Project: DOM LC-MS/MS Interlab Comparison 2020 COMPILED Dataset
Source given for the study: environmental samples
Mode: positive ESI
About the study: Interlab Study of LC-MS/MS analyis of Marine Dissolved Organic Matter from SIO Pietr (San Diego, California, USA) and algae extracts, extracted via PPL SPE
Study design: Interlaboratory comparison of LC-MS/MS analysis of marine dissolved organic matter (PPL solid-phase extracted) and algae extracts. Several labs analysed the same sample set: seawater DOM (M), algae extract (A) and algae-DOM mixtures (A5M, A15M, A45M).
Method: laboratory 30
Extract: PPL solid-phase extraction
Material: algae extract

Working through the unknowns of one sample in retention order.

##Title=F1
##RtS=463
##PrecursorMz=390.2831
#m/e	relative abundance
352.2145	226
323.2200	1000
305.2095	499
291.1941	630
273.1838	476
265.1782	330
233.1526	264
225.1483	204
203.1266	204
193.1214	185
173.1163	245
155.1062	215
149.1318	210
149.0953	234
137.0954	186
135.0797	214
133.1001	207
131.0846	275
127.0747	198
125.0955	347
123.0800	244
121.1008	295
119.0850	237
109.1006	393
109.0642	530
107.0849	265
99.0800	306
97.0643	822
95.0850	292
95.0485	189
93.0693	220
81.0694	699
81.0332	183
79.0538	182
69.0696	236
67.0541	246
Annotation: Ion C20H40NO6+, likely [M+NH4]+ of C20H36O6; structure open. Estimated probability 0.89.
Annotated peaks: 67.0541: C5H7+; 69.0696: C5H9+; 79.0538: C6H7+; 81.0332: C5H5O+; 81.0694: C6H9+; 93.0693: C7H9+; 95.0485: C6H7O+; 95.0850: C7H11+; 97.0643: C6H9O+; 99.0800: C6H11O+; 107.0849: C8H11+; 109.0642: C7H9O+; 109.1006: C8H13+; 119.0850: C9H11+; 121.1008: C9H13+; 123.0800: C8H11O+; 125.0955: C8H13O+; 127.0747: C7H11O2+; 131.0846: C10H11+; 133.1001: C10H13+; 135.0797: C9H11O+; 137.0954: C9H13O+; 149.0953: C10H13O+; 149.1318: C11H17+; 155.1062: C9H15O2+; 173.1163: C9H17O3+; 193.1214: C12H17O2+; 203.1266: C10H19O4+; 273.1838: C18H25O2+; 291.1941: C18H27O3+ (C2H13NO3 lost); 305.2095: C19H29O3+ (CH11NO3 lost); 323.2200: C19H31O4+ (CH9NO2 lost)

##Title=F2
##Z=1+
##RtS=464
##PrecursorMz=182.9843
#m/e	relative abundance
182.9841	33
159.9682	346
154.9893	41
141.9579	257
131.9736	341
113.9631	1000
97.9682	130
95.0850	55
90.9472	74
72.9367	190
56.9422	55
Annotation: Reads as inorganic or metal-containing ion. Estimated probability 0.80.

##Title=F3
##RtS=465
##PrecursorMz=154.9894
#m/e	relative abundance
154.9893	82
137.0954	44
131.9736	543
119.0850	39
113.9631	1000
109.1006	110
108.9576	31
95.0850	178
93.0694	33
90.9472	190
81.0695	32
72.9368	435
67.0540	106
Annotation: Reads as inorganic or metal-containing ion. Estimated probability 0.80.

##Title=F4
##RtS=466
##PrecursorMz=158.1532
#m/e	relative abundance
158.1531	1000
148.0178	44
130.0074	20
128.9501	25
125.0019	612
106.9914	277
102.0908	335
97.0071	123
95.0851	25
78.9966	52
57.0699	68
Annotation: Ion C9H20NO+, likely [M+H]+ of C9H19NO; structure open.

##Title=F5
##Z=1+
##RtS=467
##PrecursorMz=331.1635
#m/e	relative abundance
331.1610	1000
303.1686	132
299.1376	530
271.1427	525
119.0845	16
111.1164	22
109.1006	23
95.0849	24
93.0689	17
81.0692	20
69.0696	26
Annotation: Mass differences fit CO to 303.1686, CH4O to 299.1376, C2H4O2 to 271.1427. Candidate ion formulas, none certain: C18H23N2O4+ (76% of fragment height). If right, neutral C18H22N2O4, [M+H]+. Under C18H23N2O4+: main product ions: 303.1686 C17H23N2O3+, 299.1376 C17H19N2O3+, 271.1427 C16H19N2O2+, 111.1164 C8H15+, 109.1006 C8H13+, 95.0849 C7H11+, 69.0696 C5H9+.

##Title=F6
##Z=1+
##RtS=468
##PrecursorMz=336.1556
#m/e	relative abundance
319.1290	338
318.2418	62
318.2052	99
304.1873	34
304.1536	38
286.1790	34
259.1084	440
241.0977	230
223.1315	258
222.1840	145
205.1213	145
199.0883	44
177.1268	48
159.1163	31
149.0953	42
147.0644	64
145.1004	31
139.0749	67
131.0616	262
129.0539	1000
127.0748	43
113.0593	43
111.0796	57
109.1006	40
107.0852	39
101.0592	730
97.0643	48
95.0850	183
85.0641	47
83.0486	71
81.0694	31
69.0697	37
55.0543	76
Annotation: Ion C15H27ClNO5+, likely [M+NH4]+ of C15H23ClO5; structure open. Estimated probability 0.78.
Annotated peaks: 55.0543: C4H7+; 83.0486: C5H7O+; 85.0641: C5H9O+; 95.0850: C7H11+; 97.0643: C6H9O+; 101.0592: C5H9O2+; 111.0796: C7H11O+; 113.0593: C6H9O2+; 127.0748: C7H11O2+; 129.0539: C6H9O3+; 131.0616: C7H12Cl+; 139.0749: C8H11O2+; 147.0644: C6H11O4+; 149.0953: C10H13O+; 177.1268: C12H17O+; 199.0883: C11H16ClO+; 205.1213: C13H17O2+; 222.1840: C14H24NO+; 223.1315: C13H19O3+; 241.0977: C13H18ClO2+ (C2H9NO3 lost); 259.1084: C13H20ClO3+ (C2H7NO2 lost); 319.1290: C15H24ClO5+ (NH3 lost)

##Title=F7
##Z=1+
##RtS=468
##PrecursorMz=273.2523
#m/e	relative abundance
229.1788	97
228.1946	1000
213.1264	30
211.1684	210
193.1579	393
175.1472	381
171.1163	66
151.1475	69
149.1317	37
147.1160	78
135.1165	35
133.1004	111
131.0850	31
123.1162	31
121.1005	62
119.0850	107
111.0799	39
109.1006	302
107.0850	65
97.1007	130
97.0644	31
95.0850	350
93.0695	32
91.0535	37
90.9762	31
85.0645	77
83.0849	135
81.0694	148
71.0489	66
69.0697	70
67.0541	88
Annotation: Mass differences fit C2H7N to 228.1946. By mass alone: 97.1007 C7H13+, 85.0645 C5H9O+, 83.0849 C6H11+, 71.0489 C4H7O+, 69.0697 C5H9+, 67.0541 C5H7+. Candidate ion formulas, none certain: C15H33N2O2+ (69% of fragment height).

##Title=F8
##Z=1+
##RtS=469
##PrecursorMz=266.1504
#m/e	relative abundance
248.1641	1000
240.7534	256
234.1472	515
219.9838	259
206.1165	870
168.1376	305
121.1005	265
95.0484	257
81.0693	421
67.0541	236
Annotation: The ion is C13H25KNO2+. This ion alone may not settle the call.
